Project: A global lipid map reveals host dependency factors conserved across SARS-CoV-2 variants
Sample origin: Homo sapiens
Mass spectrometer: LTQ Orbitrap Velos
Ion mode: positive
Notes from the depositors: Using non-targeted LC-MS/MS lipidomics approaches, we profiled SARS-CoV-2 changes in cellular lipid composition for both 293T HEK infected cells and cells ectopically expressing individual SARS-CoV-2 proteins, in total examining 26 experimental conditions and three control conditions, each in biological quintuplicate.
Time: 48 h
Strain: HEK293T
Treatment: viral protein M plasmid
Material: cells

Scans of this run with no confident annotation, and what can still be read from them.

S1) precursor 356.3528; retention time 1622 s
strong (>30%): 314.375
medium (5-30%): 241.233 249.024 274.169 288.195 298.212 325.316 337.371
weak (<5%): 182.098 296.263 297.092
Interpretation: Tentative composition C22H46NO2+. Some main peaks are unassigned, so the spectrum may be mixed.

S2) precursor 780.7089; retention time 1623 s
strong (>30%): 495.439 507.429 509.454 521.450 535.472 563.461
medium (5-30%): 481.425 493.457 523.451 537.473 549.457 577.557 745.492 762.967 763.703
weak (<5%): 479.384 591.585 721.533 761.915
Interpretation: The ion is C48H94NO6+. A better scan would help confirm this.

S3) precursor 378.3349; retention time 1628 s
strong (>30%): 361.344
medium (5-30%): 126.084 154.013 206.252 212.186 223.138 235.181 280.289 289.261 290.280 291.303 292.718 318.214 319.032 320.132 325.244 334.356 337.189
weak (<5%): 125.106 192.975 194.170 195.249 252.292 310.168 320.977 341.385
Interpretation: The ion is C22H45NNaO2+. This ion alone may not settle the call. Some main peaks are unassigned, so the spectrum may be mixed.

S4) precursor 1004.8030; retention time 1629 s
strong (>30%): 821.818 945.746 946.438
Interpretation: The ion is C58H112NNaO8P+. A better scan would help confirm this.

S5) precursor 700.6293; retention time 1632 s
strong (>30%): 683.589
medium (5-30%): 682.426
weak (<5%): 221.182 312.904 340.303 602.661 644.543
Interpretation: Tentative composition C42H86NO4S+. A better scan would help confirm this.

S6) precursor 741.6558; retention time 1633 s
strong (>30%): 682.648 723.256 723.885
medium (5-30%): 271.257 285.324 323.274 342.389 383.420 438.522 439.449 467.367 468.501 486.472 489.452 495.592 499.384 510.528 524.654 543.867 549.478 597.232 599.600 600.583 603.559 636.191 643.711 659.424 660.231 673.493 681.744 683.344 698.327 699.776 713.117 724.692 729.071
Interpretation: Tentative composition C44H89N2O4S+. This ion alone may not settle the call.

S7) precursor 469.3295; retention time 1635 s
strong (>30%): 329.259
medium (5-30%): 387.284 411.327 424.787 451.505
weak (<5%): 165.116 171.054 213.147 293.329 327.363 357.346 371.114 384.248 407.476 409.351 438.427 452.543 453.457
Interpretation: Tentative composition C28H46NaO4+. A better scan would help confirm this. Some main peaks are unassigned, so the spectrum may be mixed.

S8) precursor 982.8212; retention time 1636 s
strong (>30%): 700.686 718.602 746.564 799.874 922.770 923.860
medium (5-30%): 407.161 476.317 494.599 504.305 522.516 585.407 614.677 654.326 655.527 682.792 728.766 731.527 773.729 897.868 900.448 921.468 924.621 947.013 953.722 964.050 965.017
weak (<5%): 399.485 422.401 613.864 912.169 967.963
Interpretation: The ion is C58H113NO8P+. This ion alone may not settle the call.

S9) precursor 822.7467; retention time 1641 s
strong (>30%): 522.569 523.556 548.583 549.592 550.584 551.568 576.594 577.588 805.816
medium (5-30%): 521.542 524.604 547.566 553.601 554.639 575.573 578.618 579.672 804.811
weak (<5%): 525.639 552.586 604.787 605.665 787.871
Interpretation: Tentative composition C51H98NO6+. The selected precursor is its M+2 isotope peak.

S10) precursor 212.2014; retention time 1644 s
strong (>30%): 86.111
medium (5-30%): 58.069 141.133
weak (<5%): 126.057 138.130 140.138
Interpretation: Tentative composition C13H26NO+. Some main peaks are unassigned, so the spectrum may be mixed.

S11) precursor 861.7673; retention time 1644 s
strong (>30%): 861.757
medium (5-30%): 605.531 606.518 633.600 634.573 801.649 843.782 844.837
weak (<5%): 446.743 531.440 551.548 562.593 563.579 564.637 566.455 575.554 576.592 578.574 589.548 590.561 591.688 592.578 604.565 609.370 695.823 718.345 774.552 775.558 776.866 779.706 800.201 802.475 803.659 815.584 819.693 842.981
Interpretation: Tentative composition C53H101N2O6+. This ion alone may not settle the call.

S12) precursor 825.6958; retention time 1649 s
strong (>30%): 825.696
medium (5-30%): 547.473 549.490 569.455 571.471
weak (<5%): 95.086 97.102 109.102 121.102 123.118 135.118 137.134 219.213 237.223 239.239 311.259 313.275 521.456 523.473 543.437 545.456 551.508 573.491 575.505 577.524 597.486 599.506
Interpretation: Tentative composition C51H94NaO6+.
Peak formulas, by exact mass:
- 95.086 = C7H11+
- 97.102 = C7H13+
- 109.102 = C8H13+
- 121.102 = C9H13+
- 123.118 = C9H15+
- 135.118 = C10H15+
- 239.239 = C16H31O+
- 311.259 = C19H35O3+
- 313.275 = C19H37O3+
- 549.490 = C35H65O4+
- 569.455 = C35H62NaO4+
- 573.491 = C37H65O4+
- 575.505 = C37H67O4+
- 597.486 = C37H66NaO4+
- 599.506 = C39H67O4+
- 825.696 = C51H94NaO6+ precursor

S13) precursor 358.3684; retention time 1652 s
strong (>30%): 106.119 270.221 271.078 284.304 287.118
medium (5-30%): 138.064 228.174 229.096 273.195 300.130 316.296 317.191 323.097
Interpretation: Tentative composition C22H48NO2+.

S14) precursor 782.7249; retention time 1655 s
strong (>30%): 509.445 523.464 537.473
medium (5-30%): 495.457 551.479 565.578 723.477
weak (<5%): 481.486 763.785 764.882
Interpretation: The ion is C48H96NO6+.

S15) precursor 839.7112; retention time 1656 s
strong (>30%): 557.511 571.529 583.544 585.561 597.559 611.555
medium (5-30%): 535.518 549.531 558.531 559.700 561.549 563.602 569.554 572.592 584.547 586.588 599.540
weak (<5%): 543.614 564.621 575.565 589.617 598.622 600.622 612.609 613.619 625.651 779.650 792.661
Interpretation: Tentative composition C52H96NaO6+.
Peak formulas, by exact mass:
- 569.554 = C36H73O4+
- 571.529 = C35H71O5+

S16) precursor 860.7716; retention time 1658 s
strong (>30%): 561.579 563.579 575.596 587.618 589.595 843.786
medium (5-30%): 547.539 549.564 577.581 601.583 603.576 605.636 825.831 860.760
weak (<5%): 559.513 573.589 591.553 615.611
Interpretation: Tentative composition C54H102NO6+.
